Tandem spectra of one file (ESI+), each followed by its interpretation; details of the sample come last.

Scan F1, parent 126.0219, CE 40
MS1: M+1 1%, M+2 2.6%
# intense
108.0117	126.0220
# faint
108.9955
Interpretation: Likely formula C2H7NO3S ([M+H]+, ion C2H8NO3S+). Estimated probability 0.77. Observed at 678 s.
Assigned peaks: 108.0117 C2H6NO2S+ loss of H2O; 108.9955 C2H5O3S+ loss of NH3; 126.0220 C2H8NO3S+ precursor
Ranked candidates for C2H7NO3S [M+H]+: Taurine, NCCS(=O)(=O)O, p=0.44; not listed, p=0.56

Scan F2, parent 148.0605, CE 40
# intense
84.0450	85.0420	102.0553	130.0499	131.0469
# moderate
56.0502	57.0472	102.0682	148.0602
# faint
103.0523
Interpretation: Ion formula C5H10NO4+; adduct and structure open. Some main peaks are unassigned, so the spectrum may be mixed. The spectrum may be mixed. Observed at 681 s.

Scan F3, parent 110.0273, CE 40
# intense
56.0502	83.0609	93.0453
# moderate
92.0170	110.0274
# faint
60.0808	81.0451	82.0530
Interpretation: Best ion formula, uncertain: C2H8NO2S+. Some main peaks are unassigned, so the spectrum may be mixed. The spectrum may be mixed. Observed at 669 s.

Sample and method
Instrument: Thermo Q Exactive Orbitrap
Study design: Cell culture medium (DMEM with 10% fetal bovine serum) was treated with or without hydrogen peroxide to find catabolic products of tryptophan. The metabolomes of treated and untreated medium were compared by untargeted LC-MS.
Treatment: untreated
Run type: medium control
Material: DMEM with 10% fetal bovine serum
Sample metadata: chromatography: HILIC; SeQuant ZIC-pHILIC 5um polymer, 150x2.1mm; group: NT
Project: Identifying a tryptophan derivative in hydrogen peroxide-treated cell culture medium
